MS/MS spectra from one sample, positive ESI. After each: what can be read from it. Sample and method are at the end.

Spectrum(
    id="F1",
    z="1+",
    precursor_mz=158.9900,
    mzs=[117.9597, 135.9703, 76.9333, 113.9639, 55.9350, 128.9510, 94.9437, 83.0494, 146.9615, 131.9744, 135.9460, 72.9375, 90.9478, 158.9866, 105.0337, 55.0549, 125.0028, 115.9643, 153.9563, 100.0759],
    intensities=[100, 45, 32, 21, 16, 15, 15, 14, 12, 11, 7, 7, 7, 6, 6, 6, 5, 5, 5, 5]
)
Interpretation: Likely inorganic or metal-containing ion. Confidence 0.80. Elutes at 464 s.

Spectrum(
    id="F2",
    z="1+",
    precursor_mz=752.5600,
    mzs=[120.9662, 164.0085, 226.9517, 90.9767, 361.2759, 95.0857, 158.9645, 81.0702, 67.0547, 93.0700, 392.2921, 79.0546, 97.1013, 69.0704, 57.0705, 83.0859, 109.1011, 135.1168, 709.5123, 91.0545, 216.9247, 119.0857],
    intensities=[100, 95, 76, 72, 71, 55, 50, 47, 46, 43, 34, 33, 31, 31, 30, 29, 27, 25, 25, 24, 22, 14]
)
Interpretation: Tentative composition C43H79NO7P+. Confidence 0.77. Elutes at 461 s.
Peaks: 57.0705 C4H9+ | 67.0547 C5H7+ | 69.0704 C5H9+ | 79.0546 C6H7+ | 81.0702 C6H9+ | 83.0859 C6H11+ | 91.0545 C7H7+ | 93.0700 C7H9+ | 95.0857 C7H11+ | 97.1013 C7H13+ | 109.1011 C8H13+ | 119.0857 C9H11+ | 135.1168 C10H15+ | 361.2759 C23H37O3+ | 392.2921 C20H43NO4P+

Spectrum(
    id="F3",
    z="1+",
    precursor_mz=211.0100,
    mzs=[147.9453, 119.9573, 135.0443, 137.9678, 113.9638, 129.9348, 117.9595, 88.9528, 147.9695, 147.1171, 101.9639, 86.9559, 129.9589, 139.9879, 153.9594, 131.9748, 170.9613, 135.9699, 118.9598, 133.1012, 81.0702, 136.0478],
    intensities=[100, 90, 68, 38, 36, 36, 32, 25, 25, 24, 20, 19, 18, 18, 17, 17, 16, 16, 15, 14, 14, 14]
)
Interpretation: Likely inorganic or metal-containing ion. Confidence 0.80. Elutes at 464 s.

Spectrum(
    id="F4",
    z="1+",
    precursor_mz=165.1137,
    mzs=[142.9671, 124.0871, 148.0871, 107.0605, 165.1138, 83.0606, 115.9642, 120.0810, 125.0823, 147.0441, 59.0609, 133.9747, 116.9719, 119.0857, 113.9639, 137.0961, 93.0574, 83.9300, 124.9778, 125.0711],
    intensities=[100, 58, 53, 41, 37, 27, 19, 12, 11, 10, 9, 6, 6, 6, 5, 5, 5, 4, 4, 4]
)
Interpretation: Composition C8H13N4+; not identified further. Confidence 1.00. Elutes at 462 s.
Peaks: 59.0609 C2H7N2+ | 83.0606 C4H7N2+ loss of C4H6N2 | 107.0605 C6H7N2+ loss of C2H6N2 | 124.0871 C6H10N3+ loss of C2H3N | 125.0823 C5H9N4+ loss of C3H4 | 148.0871 C8H10N3+ loss of NH3 | 165.1138 C8H13N4+ precursor

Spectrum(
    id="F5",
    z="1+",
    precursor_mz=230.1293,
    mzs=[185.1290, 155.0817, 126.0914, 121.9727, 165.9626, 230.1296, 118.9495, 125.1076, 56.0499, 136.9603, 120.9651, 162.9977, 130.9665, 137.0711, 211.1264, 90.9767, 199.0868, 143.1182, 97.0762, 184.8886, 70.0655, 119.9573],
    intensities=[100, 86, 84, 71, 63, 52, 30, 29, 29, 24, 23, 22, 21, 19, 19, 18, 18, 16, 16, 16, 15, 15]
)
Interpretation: Losses from the precursor: CH5N to 199.0868. Fragments with one fitting formula: 137.0711 C7H9N2O+, 126.0914 C7H12NO+, 97.0762 C5H9N2+, 70.0655 C4H8N+, 56.0499 C3H6N+. Commonly read as 70.0655 (proline immonium), though other structures fit. Elutes at 459 s.

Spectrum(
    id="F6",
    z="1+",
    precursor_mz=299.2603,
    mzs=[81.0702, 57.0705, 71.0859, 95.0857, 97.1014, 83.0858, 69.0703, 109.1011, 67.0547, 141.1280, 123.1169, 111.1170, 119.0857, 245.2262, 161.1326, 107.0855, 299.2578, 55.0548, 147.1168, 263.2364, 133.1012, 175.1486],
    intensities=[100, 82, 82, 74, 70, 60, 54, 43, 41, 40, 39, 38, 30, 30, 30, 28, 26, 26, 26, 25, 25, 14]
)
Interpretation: Likely formula C18H34O3 ([M+H]+, ion C18H35O3+). Confidence 0.83. Elutes at 511 s.
Peaks: 55.0548 C4H7+ | 57.0705 C4H9+ | 67.0547 C5H7+ | 69.0703 C5H9+ | 71.0859 C5H11+ | 81.0702 C6H9+ | 83.0858 C6H11+ | 95.0857 C7H11+ | 97.1014 C7H13+ | 107.0855 C8H11+ | 109.1011 C8H13+ | 111.1170 C8H15+ | 119.0857 C9H11+ | 123.1169 C9H15+ | 133.1012 C10H13+ | 141.1280 C9H17O+ | 147.1168 C11H15+ | 161.1326 C12H17+ | 245.2262 C18H29+ loss of 3 H2O | 263.2364 C18H31O+ loss of 2 H2O | 299.2578 C18H35O3+ precursor
Candidates for C18H34O3 [M+H]+, with the chance of each: 0.46 9-Oxooctadecanoic acid, CCCCCCCCCC(=O)CCCCCCCC(=O)O | 0.05 10-Oxooctadecanoic acid, CCCCCCCCC(=O)CCCCCCCCC(=O)O | 0.04 FA 18:1+1O, CCCCCCCCC1OC1CCCCCCCC(=O)O | 0.45 something else

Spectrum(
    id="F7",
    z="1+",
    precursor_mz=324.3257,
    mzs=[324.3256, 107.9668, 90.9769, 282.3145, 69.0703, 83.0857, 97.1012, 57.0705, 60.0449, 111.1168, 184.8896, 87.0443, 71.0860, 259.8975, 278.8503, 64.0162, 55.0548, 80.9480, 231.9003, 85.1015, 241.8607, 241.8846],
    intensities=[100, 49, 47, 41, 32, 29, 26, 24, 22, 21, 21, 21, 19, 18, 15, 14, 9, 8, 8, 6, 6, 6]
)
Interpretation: Losses from the precursor: C2H2O to 282.3145. Fragments with one fitting formula: 111.1168 C8H15+, 97.1012 C7H13+, 87.0443 C4H7O2+, 85.1015 C6H13+, 83.0857 C6H11+, 71.0860 C5H11+, 69.0703 C5H9+, 60.0449 C2H6NO+, 57.0705 C4H9+, 55.0548 C4H7+. Elutes at 462 s.

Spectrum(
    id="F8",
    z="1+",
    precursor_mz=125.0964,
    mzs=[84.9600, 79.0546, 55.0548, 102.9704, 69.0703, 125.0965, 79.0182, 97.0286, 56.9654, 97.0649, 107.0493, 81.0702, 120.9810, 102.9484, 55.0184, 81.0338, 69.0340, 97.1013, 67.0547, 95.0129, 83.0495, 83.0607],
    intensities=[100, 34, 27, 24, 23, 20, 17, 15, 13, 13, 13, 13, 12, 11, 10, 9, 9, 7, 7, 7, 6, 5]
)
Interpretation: Composition C8H13O+; not identified further. Some main peaks are unassigned, so the spectrum may be mixed. Elutes at 540 s.

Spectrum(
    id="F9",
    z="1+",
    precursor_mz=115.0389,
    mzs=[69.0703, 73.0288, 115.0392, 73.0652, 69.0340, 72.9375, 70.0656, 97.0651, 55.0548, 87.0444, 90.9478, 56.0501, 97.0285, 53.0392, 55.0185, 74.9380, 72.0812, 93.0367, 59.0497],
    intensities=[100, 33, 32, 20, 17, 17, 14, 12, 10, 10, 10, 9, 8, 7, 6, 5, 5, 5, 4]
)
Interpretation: Losses from the precursor: C2H2O to 73.0288, CH2O2 to 69.0340. Fragments with one fitting formula: 97.0285 C5H5O2+, 87.0444 C4H7O2+, 73.0288 C3H5O2+, 69.0340 C4H5O+, 55.0548 C4H7+, 55.0185 C3H3O+, 53.0392 C4H5+. Elutes at 526 s.

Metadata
Organism or sample type: Homo sapiens
MS platform: Q Exactive
Preparation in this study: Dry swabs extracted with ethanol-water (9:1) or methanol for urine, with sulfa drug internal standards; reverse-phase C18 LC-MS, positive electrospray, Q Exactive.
Method: C18 positive ESI, Q Exactive
Extract: methanol
Material: urine
Clinical group: healthy
Project: Amerindians UrbanizationGradient
Tags: feces, urine, skin, urban
